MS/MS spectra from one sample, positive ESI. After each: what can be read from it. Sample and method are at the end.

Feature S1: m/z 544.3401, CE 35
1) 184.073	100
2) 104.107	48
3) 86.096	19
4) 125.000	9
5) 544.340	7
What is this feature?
A weak lead: LPC 20:4, C28H50NO7P, [M+H]+. Elutes at 3.3 min.
Annotated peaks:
  86.096 = C5H12N+
  104.107 = C5H14NO+
  125.000 = C2H6O4P+
  184.073 = C5H15NO4P+
  544.340 = precursor

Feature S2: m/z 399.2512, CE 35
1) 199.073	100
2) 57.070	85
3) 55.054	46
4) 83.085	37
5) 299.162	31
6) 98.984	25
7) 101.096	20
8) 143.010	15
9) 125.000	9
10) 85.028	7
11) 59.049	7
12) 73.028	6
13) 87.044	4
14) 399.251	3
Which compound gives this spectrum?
Tentatively Tri(butoxyethyl)phosphate, CCCCOCCOP(=O)(OCCOCCCC)OCCOCCCC (C18H39O7P, [M+H]+). Likely class: Organic phosphoric acids and derivatives. Elutes at 3.3 min.
Candidates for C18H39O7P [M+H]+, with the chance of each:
  Tri(butoxyethyl)phosphate, CCCCOCCOP(=O)(OCCOCCCC)OCCOCCCC, p=55%
  something else, p=45%
Annotated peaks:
  55.054 = C4H7+
  57.070 = C4H9+
  59.049 = C3H7O+
  73.028 = C3H5O2+
  83.085 = C6H11+
  85.028 = C4H5O2+
  87.044 = C4H7O2+
  98.984 = H4O4P+
  101.096 = C6H13O+
  125.000 = C2H6O4P+
  143.010 = C2H8O5P+
  199.073 = C6H16O5P+
  399.251 = precursor

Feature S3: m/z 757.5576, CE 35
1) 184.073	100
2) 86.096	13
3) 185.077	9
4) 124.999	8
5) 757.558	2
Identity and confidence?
Lipid PC 34:3 (C42H78NO8P, [M+H]+); chains and positions are not fixed. What was isolated is the M+1 isotope of that ion. Elutes at 3.3 min.

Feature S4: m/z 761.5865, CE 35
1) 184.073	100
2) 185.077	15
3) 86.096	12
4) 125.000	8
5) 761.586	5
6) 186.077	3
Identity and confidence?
Likely the lipid PC 34:1 (C42H82NO8P, [M+H]+). What was isolated is the M+1 isotope of that ion. Elutes at 3.3 min.

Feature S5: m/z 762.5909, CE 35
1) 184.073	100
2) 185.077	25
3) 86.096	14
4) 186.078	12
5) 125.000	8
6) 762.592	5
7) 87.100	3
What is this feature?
Likely the lipid PC 34:1 (C42H82NO8P, [M+H]+). What was isolated is the M+2 isotope of that ion. Elutes at 3.3 min.

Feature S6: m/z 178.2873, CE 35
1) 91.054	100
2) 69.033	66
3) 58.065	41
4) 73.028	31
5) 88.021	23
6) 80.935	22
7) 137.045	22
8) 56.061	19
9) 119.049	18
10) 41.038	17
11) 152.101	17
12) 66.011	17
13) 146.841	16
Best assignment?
No confident match or formula. Elutes at 3.3 min.

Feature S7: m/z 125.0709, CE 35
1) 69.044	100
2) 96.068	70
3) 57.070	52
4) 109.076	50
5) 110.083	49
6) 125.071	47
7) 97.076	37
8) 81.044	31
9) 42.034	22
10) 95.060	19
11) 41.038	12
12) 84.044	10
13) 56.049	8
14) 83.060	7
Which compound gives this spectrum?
C6H9N2O+; most likely C6H8N2O as [M+H]+. No structure assigned. The spectrum may be mixed. Elutes at 3.3 min.
Candidates, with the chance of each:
  Cn1cnc(CC=O)c1 as [M+H]+, p=9%
  1-(1H-imidazol-3-ium-3-yl)propan-2-one, CC(=O)C[n+]1cc[nH]c1 as [M+H]+, p=7%
  something else, p=84%
Annotated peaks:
  41.038 = C3H5+
  42.034 = C2H4N+
  56.049 = C3H6N+
  57.070 = C4H9+
  69.044 = C3H5N2+
  81.044 = C4H5N2+
  83.060 = C4H7N2+
  84.044 = C4H6NO+
  95.060 = C5H7N2+
  97.076 = C5H9N2+
  125.071 = precursor

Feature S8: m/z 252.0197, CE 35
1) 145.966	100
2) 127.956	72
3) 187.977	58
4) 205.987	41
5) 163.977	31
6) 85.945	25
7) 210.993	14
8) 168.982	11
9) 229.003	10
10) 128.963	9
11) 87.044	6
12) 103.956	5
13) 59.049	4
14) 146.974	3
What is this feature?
Likely inorganic or metal-containing ion. Elutes at 3.3 min.

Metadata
Source: Homo sapiens
MS platform: Thermo Orbitrap Fusion Lumos Tribrid
Study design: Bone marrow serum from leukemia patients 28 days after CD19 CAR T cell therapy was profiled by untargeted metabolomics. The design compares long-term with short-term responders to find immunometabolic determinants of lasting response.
Sample metadata: method: HILIC positive; time: day 28 after CAR T infusion; treatment: CD19 CAR T cell therapy; clinical group: leukemia, short-term responder to CD19 CAR T therapy; material: bone marrow serum
Title: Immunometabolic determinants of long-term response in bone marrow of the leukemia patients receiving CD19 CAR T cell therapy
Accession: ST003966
